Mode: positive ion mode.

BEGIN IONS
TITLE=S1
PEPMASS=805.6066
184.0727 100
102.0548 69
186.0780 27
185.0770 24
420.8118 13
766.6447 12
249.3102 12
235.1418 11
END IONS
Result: Best ion formula, uncertain: C43H86N2O9P+. This ion alone may not settle the call. Confidence 0.71. tR 14.7 min. CE 30.

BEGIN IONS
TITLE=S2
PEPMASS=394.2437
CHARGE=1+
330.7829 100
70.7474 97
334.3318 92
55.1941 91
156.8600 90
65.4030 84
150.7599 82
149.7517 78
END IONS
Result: Best ion formula, uncertain: C18H36NO8+. This ion alone may not settle the call. Much of the strong signal is not assigned to this ion. The spectrum may be mixed. tR 14.7 min. CE 30.

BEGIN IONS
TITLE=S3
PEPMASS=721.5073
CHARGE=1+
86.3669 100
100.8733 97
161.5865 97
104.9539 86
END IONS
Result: Best ion formula, uncertain: C44H70N2O4P+. This ion alone may not settle the call. Much of the strong signal is not assigned to this ion. tR 14.7 min. CE 30.

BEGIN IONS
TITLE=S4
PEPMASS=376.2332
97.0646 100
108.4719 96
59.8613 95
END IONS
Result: Best ion formula, uncertain: C18H34NO7+. This scan alone may not settle the call. Much of the strong signal is not assigned to this ion. tR 14.7 min. CE 30.

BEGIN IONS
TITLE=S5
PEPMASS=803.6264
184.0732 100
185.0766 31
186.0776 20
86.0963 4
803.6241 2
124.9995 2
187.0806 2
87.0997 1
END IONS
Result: Tentatively the lipid PC 36:2 (C44H84NO8P, [M+NH4]+). This ion alone may not settle the call. Confidence 0.57. tR 14.7 min. CE 30.

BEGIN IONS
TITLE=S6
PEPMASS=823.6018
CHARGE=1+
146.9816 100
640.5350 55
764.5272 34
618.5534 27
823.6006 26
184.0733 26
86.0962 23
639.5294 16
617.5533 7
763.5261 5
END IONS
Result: Mass differences fit C3H9N to 764.5272. Small ions: 86.0962 C5H12N+. No formula scored well. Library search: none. tR 14.7 min. CE 30.

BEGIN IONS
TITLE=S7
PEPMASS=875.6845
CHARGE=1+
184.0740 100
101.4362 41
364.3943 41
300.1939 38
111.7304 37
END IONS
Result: Best ion formula, uncertain: C48H96N2O9P+. tR 14.7 min. CE 30.

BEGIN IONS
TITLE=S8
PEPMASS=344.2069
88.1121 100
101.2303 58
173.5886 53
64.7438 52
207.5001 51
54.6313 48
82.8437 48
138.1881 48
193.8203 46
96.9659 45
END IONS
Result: Best ion formula, uncertain: C17H30NO6+. This ion alone may not settle the call. Much of the strong signal is not assigned to this ion. The spectrum may be mixed. tR 14.7 min. CE 30.

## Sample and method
Species: Caenorhabditis elegans
MS platform: Thermo Orbitrap ID-X Tribrid
Run details: medium: NGM plates with OP50, 51 mM NaCl; material: whole worms (day 1 adults); genotype: osm-8(dr170) ptr-23(dr180) double mutant; method: positive mode lipidomics, C18; time: day 1 adult; chromatography: Reversed phase; Thermo Accucore Vanquish C18+ UHPLC (100 x 2.1mm, 1.5um)
Dataset: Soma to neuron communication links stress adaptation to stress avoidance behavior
